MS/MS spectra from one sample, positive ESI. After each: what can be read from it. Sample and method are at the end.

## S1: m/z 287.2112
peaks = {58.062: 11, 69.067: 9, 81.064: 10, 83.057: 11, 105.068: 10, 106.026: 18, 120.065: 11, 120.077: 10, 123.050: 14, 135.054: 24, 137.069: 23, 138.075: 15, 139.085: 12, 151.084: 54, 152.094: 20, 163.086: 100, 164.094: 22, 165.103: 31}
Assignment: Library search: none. No formula scored well. Eluted at 1.9 min.

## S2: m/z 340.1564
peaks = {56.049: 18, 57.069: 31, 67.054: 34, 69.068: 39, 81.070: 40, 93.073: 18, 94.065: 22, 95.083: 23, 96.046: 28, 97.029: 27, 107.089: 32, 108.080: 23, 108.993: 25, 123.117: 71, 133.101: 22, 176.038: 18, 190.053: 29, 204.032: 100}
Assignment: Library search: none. No formula scored well. By mass alone: 123.117 C9H15+, 94.065 C6H8N+, 81.070 C6H9+, 57.069 C4H9+, 56.049 C3H6N+. Eluted at 1.9 min.

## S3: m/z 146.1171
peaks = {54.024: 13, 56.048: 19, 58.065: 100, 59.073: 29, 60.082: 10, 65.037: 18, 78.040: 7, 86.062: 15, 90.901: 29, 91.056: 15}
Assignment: Ion formula C7H16NO2+; adduct and structure open. A better scan would help confirm this. (p = 0.97). Eluted at 0.3 min.
Peaks:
  56.048 C3H6N+
  58.065 C3H8N+
  60.082 C3H10N+

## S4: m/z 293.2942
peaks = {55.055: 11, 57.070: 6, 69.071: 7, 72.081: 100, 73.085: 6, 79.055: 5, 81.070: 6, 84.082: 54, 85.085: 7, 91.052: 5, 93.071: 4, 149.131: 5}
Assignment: [M+H]+ of C19H36N2; best candidate, uncertain: CC(C)=CCCC(C)=CCCC(C)=CCNCCCCN. (p = 0.58). Eluted at 1.7 min.
Peaks:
  55.055 C4H7+
  57.070 C4H9+
  69.071 C5H9+
  72.081 C4H10N+
  79.055 C6H7+
  81.070 C6H9+
  84.082 C5H10N+
  93.071 C7H9+
  149.131 C11H17+
Chance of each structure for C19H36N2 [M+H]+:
  CC(C)=CCCC(C)=CCCC(C)=CCNCCCCN (58%)
  not listed (42%)

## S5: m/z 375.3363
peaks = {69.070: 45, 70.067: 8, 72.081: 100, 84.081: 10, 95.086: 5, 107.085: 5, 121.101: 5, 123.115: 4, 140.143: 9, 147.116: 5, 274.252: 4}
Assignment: Likely formula C24H42N2O ([M+H]+, ion C24H43N2O+). (p = 0.82). Eluted at 1.5 min.
Peaks:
  69.070 C5H9+
  72.081 C4H10N+
  84.081 C5H10N+
  95.086 C7H11+
  107.085 C8H11+
  121.101 C9H13+
  140.143 C9H18N+
  147.116 C11H15+
  274.252 C19H32N+

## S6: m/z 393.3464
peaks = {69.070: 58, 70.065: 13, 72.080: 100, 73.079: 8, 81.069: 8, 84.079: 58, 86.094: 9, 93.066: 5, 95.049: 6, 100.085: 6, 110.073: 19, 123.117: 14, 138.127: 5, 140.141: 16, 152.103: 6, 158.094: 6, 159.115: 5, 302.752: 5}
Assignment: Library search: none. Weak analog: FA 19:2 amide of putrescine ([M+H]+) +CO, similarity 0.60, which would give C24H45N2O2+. Ranked ion formulas (unconfirmed): C24H45N2O2+, score 0.52. If right, neutral C24H44N2O2, [M+H]+. If C24H45N2O2+: fragments: 138.127 C9H16N+, 123.117 C9H15+, 95.049 C6H7O+, 93.066 C2H9N2O2+, 84.079 C5H10N+, 81.069 C6H9+, 72.080 C4H10N+, 70.065 C4H8N+, 69.070 C5H9+. Eluted at 1.6 min.

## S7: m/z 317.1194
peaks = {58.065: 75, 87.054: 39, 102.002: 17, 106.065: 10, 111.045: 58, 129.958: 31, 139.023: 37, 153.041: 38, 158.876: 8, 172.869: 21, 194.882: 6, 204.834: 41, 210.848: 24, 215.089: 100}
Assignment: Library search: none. No formula scored well. By mass alone: 87.054 C3H7N2O+, 58.065 C3H8N+. Eluted at 0.6 min.

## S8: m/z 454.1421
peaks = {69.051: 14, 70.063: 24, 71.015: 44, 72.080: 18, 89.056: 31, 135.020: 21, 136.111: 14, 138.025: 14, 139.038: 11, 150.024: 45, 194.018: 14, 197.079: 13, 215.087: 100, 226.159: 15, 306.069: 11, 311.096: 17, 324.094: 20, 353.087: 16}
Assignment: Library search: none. No formula scored well. By mass alone: 72.080 C4H10N+. Eluted at 1.1 min.

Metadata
Study organism: Marine sponges, algae and tunicates
Study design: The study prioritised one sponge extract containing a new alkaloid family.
Run details: extract: n-BuOH partition of EtOH extract; method: UPLC-QTOF MS/MS, Agilent 6545; material: marine sponge n-BuOH extract
Title: Marine Specimens Lab
Repository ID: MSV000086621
